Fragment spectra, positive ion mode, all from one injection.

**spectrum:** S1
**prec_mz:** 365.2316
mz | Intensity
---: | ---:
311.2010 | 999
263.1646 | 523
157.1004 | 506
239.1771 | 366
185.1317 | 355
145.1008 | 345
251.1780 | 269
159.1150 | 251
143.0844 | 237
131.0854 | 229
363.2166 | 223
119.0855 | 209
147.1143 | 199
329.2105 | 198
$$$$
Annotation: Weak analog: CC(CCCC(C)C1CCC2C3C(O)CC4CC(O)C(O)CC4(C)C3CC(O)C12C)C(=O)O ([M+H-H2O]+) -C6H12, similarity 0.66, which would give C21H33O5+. Formula candidates: C21H33O5+ 0.83. If right, neutral C21H32O5, [M+H]+. If C21H33O5+: peaks explained: 329.2105 C21H29O3+, 311.2010 C21H27O2+, 263.1646 C16H23O3+, 251.1780 C19H23+, 239.1771 C18H23+, 185.1317 C14H17+, 159.1150 C12H15+, 157.1004 C12H13+, 147.1143 C11H15+, 145.1008 C11H13+, 143.0844 C11H11+, 131.0854 C10H11+, 119.0855 C9H11+. Precursor loses 2 H2O to 329.2105, 3 H2O to 311.2010. RT = 256 s

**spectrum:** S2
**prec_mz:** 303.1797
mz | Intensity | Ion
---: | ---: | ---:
159.1163 | 999 | C12H15+
203.1425 | 300 | C14H19O+
119.0854 | 293 | C9H11+
161.1315 | 179 | C12H17+
115.0743 | 179 | C6H11O2+
180.1011 | 169 | 
121.1014 | 120 | C9H13+
120.0861 | 84 | 
221.1511 | 80 | C14H21O2+
160.1194 | 74 | 
133.1007 | 71 | C10H13+
105.0692 | 64 | C8H9+
185.1297 | 60 | C14H17+
204.1457 | 53 | 
$$$$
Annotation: Tentative composition C15H27O6+. RT = 257 s

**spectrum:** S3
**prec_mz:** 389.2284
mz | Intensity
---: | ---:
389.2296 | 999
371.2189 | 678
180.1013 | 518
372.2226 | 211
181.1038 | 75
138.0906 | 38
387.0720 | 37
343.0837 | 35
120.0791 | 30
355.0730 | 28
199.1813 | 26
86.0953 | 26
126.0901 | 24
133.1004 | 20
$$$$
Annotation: Likely Arbaprostil, CCCCCC(C)(O)C=CC1C(O)CC(=O)C1CC=CCCCC(=O)O (C21H34O5, [M+Na]+). RT = 271 s

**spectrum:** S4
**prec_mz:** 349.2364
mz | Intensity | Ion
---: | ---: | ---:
349.2361 | 999 | precursor
295.2042 | 497 | C21H27O+
283.2045 | 396 | C20H27O+
159.1155 | 271 | C12H15+
301.2143 | 265 | C20H29O2+
147.1164 | 256 | C11H15+
107.0843 | 245 | C8H11+
313.2165 | 228 | C21H29O2+
267.1005 | 211 | 
145.1001 | 206 | C11H13+
157.1009 | 201 | C12H13+
253.1942 | 193 | C19H25+
331.2268 | 191 | C21H31O3+
131.0847 | 183 | C10H11+
$$$$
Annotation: Likely Alfadolone, CC12CC(=O)C3C(CCC4CC(O)CCC43C)C1CCC2C(=O)CO (C21H32O4, [M+H]+). RT = 272 s.
Chance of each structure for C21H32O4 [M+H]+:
  Alfadolone, CC12CC(=O)C3C(CCC4CC(O)CCC43C)C1CCC2C(=O)CO (0.81)
  CC(=O)C1(O)CCC2C3CCC4CC(O)CCC4(C)C3C(=O)CC21C (0.09)
  not listed (0.10)

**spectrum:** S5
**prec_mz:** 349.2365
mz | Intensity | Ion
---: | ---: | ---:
349.2362 | 999 | precursor
283.2048 | 295 | C20H27O+
147.1157 | 285 | C11H15+
301.2144 | 285 | C20H29O2+
145.1004 | 277 | C11H13+
159.1162 | 260 | C12H15+
295.2048 | 259 | C21H27O+
107.0846 | 211 | C8H11+
131.0853 | 190 | C10H11+
133.1006 | 189 | C10H13+
313.2153 | 177 | C21H29O2+
157.1007 | 175 | C12H13+
121.1008 | 168 | C9H13+
187.1101 | 164 | C13H15O+
$$$$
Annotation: [M+H]+ of C21H32O4; best candidate, uncertain: Alfadolone, CC12CC(=O)C3C(CCC4CC(O)CCC43C)C1CCC2C(=O)CO. Class: Steroids and steroid derivatives. RT = 274 s.
Chance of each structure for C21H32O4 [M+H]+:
  Alfadolone, CC12CC(=O)C3C(CCC4CC(O)CCC43C)C1CCC2C(=O)CO (0.64)
  17alpha,21-Dihydroxypregnenolone, CC12CCC(O)CC1=CCC1C2CCC2(C)C1CCC2(O)C(=O)CO (0.11)
  CC(=O)C1CCC2C3CCC4CC(O)CCC4(C)C3C3CC12C(O)O3 (0.04)
  CC(=O)C1C(O)CC2C3CCC4CC(O)CCC4(C)C3CC(=O)C21C (0.03)
  not listed (0.18)

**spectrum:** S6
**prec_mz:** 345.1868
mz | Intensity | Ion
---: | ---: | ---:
273.1674 | 999 | 
345.1863 | 767 | precursor
274.1702 | 167 | 
171.1161 | 60 | C13H15+
147.1161 | 57 | C11H15+
131.0835 | 53 | 
187.1081 | 53 | 
93.0704 | 52 | C7H9+
213.1653 | 51 | 
137.0570 | 46 | C6H10NaO2+
204.1743 | 46 | 
110.0650 | 45 | 
109.1004 | 43 | C8H13+
199.1485 | 43 | 
$$$$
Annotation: Likely formula C15H30O7 ([M+Na]+, ion C15H30NaO7+). A better scan would help confirm this. RT = 283 s.
Chance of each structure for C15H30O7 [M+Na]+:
  CC(O)COC(C)COC(C)COC(C)COCCC(=O)O (0.20)
  CC(O)COC(C)COC(C)COC(C)COC(C)C(=O)O (in silico) (0.11)
  CCCCOCCOCCOCCOCCOCCC(=O)O (0.06)
  not listed (0.63)

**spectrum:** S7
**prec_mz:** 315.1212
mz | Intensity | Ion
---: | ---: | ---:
133.0637 | 999 | C9H9O+
123.0430 | 420 | C7H7O2+
145.0646 | 328 | C10H9O+
107.0487 | 268 | C7H7O+
105.0678 | 155 | C8H9+
134.0671 | 133 | 
261.0854 | 86 | 
297.1084 | 86 | C18H17O4+
194.0771 | 73 | 
279.1036 | 71 | C18H15O3+
161.0576 | 65 | C10H9O2+
249.0906 | 58 | C17H13O2+
166.0852 | 54 | 
245.0965 | 54 | 
$$$$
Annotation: Tentatively 6-Hydroxyenterolactone, O=C1OCC(Cc2cccc(O)c2)C1Cc1cc(O)ccc1O or a related isomer (C18H18O5, [M+H]+). RT = 284 s.
Chance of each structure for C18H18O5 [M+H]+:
  5-Hydroxyenterolactone, O=C1OCC(Cc2cccc(O)c2)C1Cc1cc(O)cc(O)c1 (0.26)
  4'-Hydroxyenterolactone, O=C1OCC(Cc2ccc(O)c(O)c2)C1Cc1cccc(O)c1 (0.10)
  4-Hydroxyenterolactone, O=C1OCC(Cc2cccc(O)c2)C1Cc1ccc(O)c(O)c1 (0.08)
  6'-Hydroxyenterolactone, O=C1OCC(Cc2cc(O)ccc2O)C1Cc1cccc(O)c1 (0.04)
  6-Hydroxyenterolactone, O=C1OCC(Cc2cccc(O)c2)C1Cc1cc(O)ccc1O (0.04)
  not listed (0.48)

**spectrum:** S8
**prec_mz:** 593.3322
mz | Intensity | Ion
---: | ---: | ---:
344.1716 | 999 | 
343.1642 | 524 | 
593.3326 | 412 | precursor
345.1754 | 247 | 
468.2484 | 235 | 
469.2547 | 204 | C28H37O6+
470.2620 | 132 | 
346.1791 | 33 | 
471.2662 | 24 | 
271.1425 | 15 | 
285.1587 | 14 | 
591.3171 | 13 | 
$$$$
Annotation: Likely formula C33H44N4O6 ([M+H]+, ion C33H45N4O6+). Class: Tetrapyrroles and derivatives. RT = 294 s.
Chance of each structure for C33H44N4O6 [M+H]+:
  CCC1=C(C)C(Cc2[nH]c(C=C3N=C(CC4NC(=O)C(C)C4CC)C(C)=C3CCC(=O)O)c(CCC(=O)O)c2C)NC1=O (in silico) (0.16)
  not listed (0.84)

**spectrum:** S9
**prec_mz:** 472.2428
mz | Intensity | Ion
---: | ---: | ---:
180.1006 | 999 | C10H14NO2+
347.1595 | 200 | 
181.1063 | 153 | 
303.1688 | 135 | C17H23N2O3+
168.0651 | 97 | C8H10NO3+
124.0753 | 39 | 
348.1639 | 34 | 
351.1841 | 34 | 
369.1971 | 25 | 
451.1646 | 23 | 
345.1785 | 22 | 
110.0705 | 20 | 
470.2771 | 20 | 
161.1307 | 17 | 
$$$$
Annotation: Tentative composition C25H34N3O6+. A better scan would help confirm this. RT = 294 s

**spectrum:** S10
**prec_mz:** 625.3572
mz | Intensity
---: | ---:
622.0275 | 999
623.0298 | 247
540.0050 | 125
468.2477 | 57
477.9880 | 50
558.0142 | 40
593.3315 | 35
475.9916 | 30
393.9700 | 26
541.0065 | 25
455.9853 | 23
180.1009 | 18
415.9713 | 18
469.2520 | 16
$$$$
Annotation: The ion is C34H49N4O7+. A better scan would help confirm this. Much of the strong signal is not assigned to this ion. RT = 296 s

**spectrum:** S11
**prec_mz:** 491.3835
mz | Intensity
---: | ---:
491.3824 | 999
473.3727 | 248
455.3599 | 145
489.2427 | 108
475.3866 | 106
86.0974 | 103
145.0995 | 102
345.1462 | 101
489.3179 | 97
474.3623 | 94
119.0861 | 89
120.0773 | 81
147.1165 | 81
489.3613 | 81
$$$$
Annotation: Precursor loses H2O to 473.3727, 2 H2O to 455.3599. Fragments with one fitting formula: 86.0974 C5H12N+. RT = 299 s

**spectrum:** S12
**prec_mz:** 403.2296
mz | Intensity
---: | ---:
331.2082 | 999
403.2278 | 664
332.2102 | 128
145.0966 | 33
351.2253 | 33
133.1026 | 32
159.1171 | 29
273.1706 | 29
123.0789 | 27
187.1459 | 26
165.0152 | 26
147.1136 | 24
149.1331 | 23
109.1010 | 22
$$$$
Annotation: Likely formula C18H36O8 ([M+Na]+, ion C18H36NaO8+). RT = 303 s.
Chance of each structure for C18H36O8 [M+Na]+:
  CC(O)COC(C)COC(C)COC(C)COC(C)COCCC(=O)O (0.30)
  CCC(C)COCCOCCOCCOCCOCCOCCC(=O)O (0.12)
  CC(O)COC(C)COC(C)COC(C)COC(C)COC(C)C(=O)O (in silico) (0.03)
  not listed (0.55)

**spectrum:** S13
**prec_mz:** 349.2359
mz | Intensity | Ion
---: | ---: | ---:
289.2151 | 999 | C19H29O2+
271.2039 | 797 | C19H27O+
147.1163 | 669 | C11H15+
313.2139 | 648 | C21H29O2+
145.0997 | 631 | C11H13+
133.0998 | 576 | C10H13+
253.1940 | 525 | C19H25+
159.1159 | 495 | C12H15+
173.1311 | 463 | C13H17+
107.0847 | 423 | C8H11+
227.1777 | 407 | C17H23+
161.1314 | 399 | C12H17+
157.1005 | 393 | C12H13+
295.2029 | 369 | C21H27O+
$$$$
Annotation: [M+H]+ of C21H32O4; best candidate, uncertain: CC(=O)C1(O)CCC2C3CCC4CC(O)CCC4(C)C3C(=O)CC21C. RT = 309 s.
Chance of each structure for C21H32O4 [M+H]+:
  CC(=O)C1(O)CCC2C3CCC4CC(O)CCC4(C)C3C(=O)CC21C (0.69)
  CC12CCC(=O)CC1CCC1C2CCC2(C)C1CCC2(O)CC(=O)O (0.05)
  CC(=O)C1(O)CCC2C3CC(=O)C4CC(O)CCC4(C)C3CCC21C (0.04)
  not listed (0.22)

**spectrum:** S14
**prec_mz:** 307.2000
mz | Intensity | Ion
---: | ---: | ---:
182.1171 | 999 | C10H16NO2+
122.0956 | 839 | C8H12N+
180.1010 | 367 | C10H14NO2+
247.1794 | 171 | C15H23N2O+
126.0910 | 135 | C7H12NO+
164.1061 | 111 | C10H14NO+
181.1058 | 70 | 
83.0851 | 67 | C6H11+
183.1190 | 63 | 
123.0993 | 58 | 
171.0101 | 49 | 
136.1152 | 47 | 
105.0699 | 45 | C8H9+
120.0812 | 42 | C8H10N+
$$$$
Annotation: Tentative composition C17H27N2O3+. RT = 312 s

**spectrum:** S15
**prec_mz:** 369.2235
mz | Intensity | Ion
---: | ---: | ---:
369.2231 | 999 | precursor
147.1151 | 234 | 
121.1005 | 223 | C9H13+
109.0995 | 182 | 
145.0991 | 150 | 
133.1013 | 150 | C10H13+
289.2130 | 144 | C17H30NaO2+
159.1142 | 143 | 
149.1329 | 127 | C11H17+
229.1916 | 124 | 
271.2048 | 98 | 
315.2299 | 98 | 
135.1161 | 96 | C10H15+
161.1321 | 95 | C12H17+
$$$$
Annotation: Tentatively the lipid FA 18:1;O4 (C18H34O6, [M+Na]+). Another ion of the same compound would help confirm this. RT = 320 s

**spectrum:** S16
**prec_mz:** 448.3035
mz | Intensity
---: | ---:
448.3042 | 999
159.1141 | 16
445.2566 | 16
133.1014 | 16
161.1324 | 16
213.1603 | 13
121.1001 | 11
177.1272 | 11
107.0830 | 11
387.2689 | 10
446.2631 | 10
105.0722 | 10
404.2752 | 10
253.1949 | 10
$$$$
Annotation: Tentative composition C26H42NO5+. RT = 322 s

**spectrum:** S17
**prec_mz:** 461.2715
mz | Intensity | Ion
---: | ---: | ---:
461.2706 | 999 | 
389.2497 | 899 | 
390.2523 | 205 | 
135.1136 | 47 | 
459.2653 | 43 | 
331.2135 | 43 | C17H31O6+
107.0833 | 40 | 
391.2584 | 35 | 
145.1019 | 27 | 
147.1152 | 26 | 
133.0990 | 25 | 
423.3019 | 22 | 
185.1328 | 22 | 
171.1187 | 21 | 
$$$$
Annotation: Likely formula C21H42O9 ([M+Na]+, ion C21H42NaO9+). RT = 324 s.
Chance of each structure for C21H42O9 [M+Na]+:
  CC(O)COC(C)COC(C)COC(C)COC(C)COC(C)COCCC(=O)O (0.24)
  CC(O)COC(C)COC(C)COC(C)COC(C)COC(C)COC(C)C(=O)O (in silico) (0.11)
  not listed (0.65)

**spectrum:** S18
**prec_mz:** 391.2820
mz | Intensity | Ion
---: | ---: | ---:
355.2603 | 999 | C24H35O2+
161.1298 | 320 | C12H17+
389.2263 | 305 | 
159.1154 | 258 | C12H15+
145.1006 | 257 | C11H13+
135.1151 | 236 | C10H15+
147.1151 | 233 | C11H15+
173.1312 | 225 | C13H17+
356.2669 | 221 | 
119.0838 | 184 | C9H11+
133.0997 | 167 | C10H13+
213.1631 | 162 | C16H21+
107.0846 | 152 | C8H11+
337.2509 | 146 | C24H33O+
$$$$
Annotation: Likely formula C24H38O4 ([M+H]+, ion C24H39O4+). RT = 325 s.
Chance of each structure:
  CC(CCC(=O)O)C1CCC2C3CC(=O)C4CC(O)CCC4(C)C3CCC12C as [M+H]+ (0.16)
  3beta,7beta-Dihydroxychol-5-en-24-oic Acid, CC(CCC(=O)O)C1CCC2C3C(O)C=C4CC(O)CCC4(C)C3CCC12C as [M+H]+ (0.06)
  Muricholic acid, CC(CCC(=O)O)C1CCC2C3C(O)C(O)C4CC(O)CCC4(C)C3CCC12C as [M+H-H2O]+ (0.04)
  12alpha-hydroxy-3-oxo-5beta-cholan-24-oate, CC(CCC(=O)O)C1CCC2C3CCC4CC(=O)CCC4(C)C3CC(O)C12C as [M+H]+ (0.04)
  not listed (0.70)

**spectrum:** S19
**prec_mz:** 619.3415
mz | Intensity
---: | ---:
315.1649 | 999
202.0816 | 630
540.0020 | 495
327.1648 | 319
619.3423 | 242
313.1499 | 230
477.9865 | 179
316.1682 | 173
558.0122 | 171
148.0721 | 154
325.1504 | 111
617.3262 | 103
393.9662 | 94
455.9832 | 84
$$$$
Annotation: Likely Stercobilinogen, CCC1C(=O)NC(Cc2[nH]c(Cc3[nH]c(CC4NC(=O)C(C)C4CC)c(C)c3CCC(=O)O)c(CCC(=O)O)c2C)C1C (C33H48N4O6, [M+Na]+). RT = 366 s.
Chance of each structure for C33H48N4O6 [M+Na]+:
  Stercobilinogen, CCC1C(=O)NC(Cc2[nH]c(Cc3[nH]c(CC4NC(=O)C(C)C4CC)c(C)c3CCC(=O)O)c(CCC(=O)O)c2C)C1C (0.71)
  not listed (0.29)

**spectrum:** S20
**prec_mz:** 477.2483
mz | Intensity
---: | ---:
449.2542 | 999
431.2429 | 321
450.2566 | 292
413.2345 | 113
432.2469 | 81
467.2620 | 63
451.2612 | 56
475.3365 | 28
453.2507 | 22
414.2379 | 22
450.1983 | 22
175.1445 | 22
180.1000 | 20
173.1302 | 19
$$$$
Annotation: Precursor loses CO to 449.2542, CH2O2 to 431.2429, CH2O2 + H2O to 413.2345. RT = 366 s

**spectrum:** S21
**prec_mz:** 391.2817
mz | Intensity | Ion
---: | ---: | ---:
355.2604 | 999 | C24H35O2+
373.2722 | 891 | C24H37O3+
159.1153 | 848 | C12H15+
161.1307 | 409 | C12H17+
133.0997 | 372 | C10H13+
147.1152 | 355 | C11H15+
145.0991 | 323 | C11H13+
215.1785 | 319 | C16H23+
199.1463 | 302 | C15H19+
327.2660 | 243 | C23H35O+
119.0838 | 243 | C9H11+
213.1623 | 242 | C16H21+
121.0992 | 233 | C9H13+
135.1156 | 231 | C10H15+
$$$$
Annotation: Likely formula C24H38O4 ([M+H]+, ion C24H39O4+). RT = 367 s.
Chance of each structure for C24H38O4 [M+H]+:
  3alpha,12beta-Dihydroxy-5beta-chol-9(11)-en-24-oic Acid, CC(CCC(=O)O)C1CCC2C3CCC4CC(O)CCC4(C)C3=CC(O)C12C (0.30)
  7beta-Hydroxy-12-oxo-5beta-cholan-24-oic Acid, CC(CCC(=O)O)C1CCC2C3C(O)CC4CCCCC4(C)C3CC(=O)C12C (0.08)
  3a,7k-chenodeoxy-cholic-acid, CC(CCC(=O)O)C1CCC2C3C(=O)CC4CC(O)CCC4(C)C3CCC12C (0.05)
  CC(CC(O)C(=O)O)C1CCC2C3CCC4CCCCC4(C)C3CC(=O)C12C (0.04)
  not listed (0.53)

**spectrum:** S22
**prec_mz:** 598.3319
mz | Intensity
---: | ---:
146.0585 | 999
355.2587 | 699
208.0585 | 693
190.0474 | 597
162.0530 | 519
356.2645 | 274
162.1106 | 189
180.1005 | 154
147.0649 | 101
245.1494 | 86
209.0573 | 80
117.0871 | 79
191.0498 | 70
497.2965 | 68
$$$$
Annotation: Formula candidates: C32H49NNaO8+ 0.09. RT = 386 s

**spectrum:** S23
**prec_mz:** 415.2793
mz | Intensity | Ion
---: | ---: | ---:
415.2773 | 999 | precursor
357.2739 | 362 | 
397.3062 | 331 | 
119.0846 | 218 | C9H11+
135.1156 | 211 | 
413.2556 | 182 | 
358.2781 | 157 | 
147.1170 | 153 | C11H15+
161.1309 | 150 | 
213.1583 | 145 | 
109.0988 | 144 | 
229.1927 | 139 | 
145.0978 | 134 | 
255.2039 | 124 | 
$$$$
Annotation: [M+Na]+ of C24H40O4; probably ChenoDeoxyCholic acid, CC(CCC(=O)O)C1CCC2C3C(O)CC4CC(O)CCC4(C)C3CCC12C or a near isomer. RT = 403 s.
Chance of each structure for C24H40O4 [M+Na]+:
  Deoxycholic acid, CC(CCC(=O)O)C1CCC2C3CCC4CC(O)CCC4(C)C3CC(O)C12C (0.30)
  CC(CCC(=O)O)C1CCC2C3CCC4CC(O)CCC4(C)C3C(O)CC12C (0.07)
  ChenoDeoxyCholic acid, CC(CCC(=O)O)C1CCC2C3C(O)CC4CC(O)CCC4(C)C3CCC12C (0.07)
  not listed (0.56)

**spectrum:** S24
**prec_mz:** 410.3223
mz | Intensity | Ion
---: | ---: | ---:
357.2746 | 999 | C24H37O2+
358.2772 | 299 | 
161.1319 | 161 | C12H17+
247.1666 | 139 | 
361.1852 | 124 | 
215.1763 | 114 | C16H23+
135.1147 | 112 | C10H15+
275.2025 | 109 | 
339.2634 | 108 | C24H35O+
221.1529 | 103 | C14H21O2+
175.1452 | 98 | 
261.1803 | 95 | 
149.1304 | 84 | C11H17+
229.1911 | 84 | 
$$$$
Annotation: [M+NH4]+ of C24H40O4; probably Deoxycholic acid, CC(CCC(=O)O)C1CCC2C3CCC4CC(O)CCC4(C)C3CC(O)C12C or a near isomer. RT = 405 s.
Chance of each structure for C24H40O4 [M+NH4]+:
  Deoxycholic acid, CC(CCC(=O)O)C1CCC2C3CCC4CC(O)CCC4(C)C3CC(O)C12C (0.40)
  Hyodeoxycholic acid, CC(CCC(=O)O)C1CCC2C3CC(O)C4CC(O)CCC4(C)C3CCC12C (0.08)
  ChenoDeoxyCholic acid, CC(CCC(=O)O)C1CCC2C3C(O)CC4CC(O)CCC4(C)C3CCC12C (0.08)
  CC(CCC(=O)O)C1CCC2C3CCC4CC(O)CCC4(C)C3C(O)CC12C (0.04)
  11beta,12beta-Dihydroxy-5beta-cholan-24-oic Acid, CC(CCC(=O)O)C1CCC2C3CCC4CCCCC4(C)C3C(O)C(O)C12C (0.04)
  not listed (0.36)

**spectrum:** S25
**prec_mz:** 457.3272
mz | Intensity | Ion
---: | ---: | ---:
149.0929 | 999 | 
233.1511 | 427 | C15H21O2+
439.3163 | 423 | C29H43O3+
147.1144 | 363 | C11H15+
231.1335 | 353 | 
189.1609 | 346 | C14H21+
119.0836 | 329 | C9H11+
193.1570 | 329 | C13H21O+
185.1300 | 328 | C14H17+
187.1448 | 312 | 
175.1464 | 305 | C13H19+
411.3224 | 303 | C28H43O2+
121.0997 | 254 | C9H13+
201.1642 | 239 | C15H21+
$$$$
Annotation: Tentative composition C29H45O4+. A better scan would help confirm this. RT = 416 s.
Chance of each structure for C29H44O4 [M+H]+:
  30-Norhederagenin, C=C1CCC2(C(=O)O)CCC3(C)C(=CCC4C5(C)CCC(O)C(C)(CO)C5CCC43C)C2C1 (0.10)
  not listed (0.90)

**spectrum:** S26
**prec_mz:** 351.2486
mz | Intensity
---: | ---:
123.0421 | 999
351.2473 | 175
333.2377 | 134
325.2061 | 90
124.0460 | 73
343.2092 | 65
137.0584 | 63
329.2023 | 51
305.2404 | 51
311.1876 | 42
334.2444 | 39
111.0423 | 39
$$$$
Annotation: Formula candidates: C19H36NaO4+ 0.10. Precursor loses H2O to 333.2377. RT = 424 s

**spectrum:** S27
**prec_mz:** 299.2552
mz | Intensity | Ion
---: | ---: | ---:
95.0842 | 999 | C7H11+
109.0995 | 551 | C8H13+
133.0997 | 523 | C10H13+
83.0852 | 447 | C6H11+
107.0844 | 441 | C8H11+
147.1155 | 422 | C11H15+
93.0688 | 421 | C7H9+
81.0687 | 410 | C6H9+
121.1002 | 404 | C9H13+
161.1305 | 383 | C12H17+
97.1005 | 379 | C7H13+
135.1149 | 378 | C10H15+
149.1307 | 329 | C11H17+
119.0837 | 309 | C9H11+
$$$$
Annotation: Tentatively the lipid FA 18:1;O (C18H34O3, [M+H]+). RT = 433 s

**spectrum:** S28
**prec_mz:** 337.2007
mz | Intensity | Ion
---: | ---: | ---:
337.2020 | 999 | precursor
319.1919 | 211 | C19H28ClN2+
320.1988 | 52 | 
335.1943 | 47 | 
123.0431 | 32 | 
$$$$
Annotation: Tentative composition C19H30ClN2O+. A better scan would help confirm this. RT = 438 s.
Chance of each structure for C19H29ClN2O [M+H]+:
  CN1CCN(CC(c2cccc(Cl)c2)C2(O)CCCCC2)CC1 (0.27)
  not listed (0.73)

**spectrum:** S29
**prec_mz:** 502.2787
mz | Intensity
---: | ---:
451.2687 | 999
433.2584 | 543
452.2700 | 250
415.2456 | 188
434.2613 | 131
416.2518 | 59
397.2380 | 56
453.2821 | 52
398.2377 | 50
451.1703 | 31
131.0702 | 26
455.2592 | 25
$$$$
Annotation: Formula candidates: C28H40NO7+ 0.35. RT = 453 s

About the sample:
Sample origin: Rattus norvegicus
Acquired on: impact
Material: cecal content
Method: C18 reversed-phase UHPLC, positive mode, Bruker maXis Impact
Tags: GNPS, Metabolomics
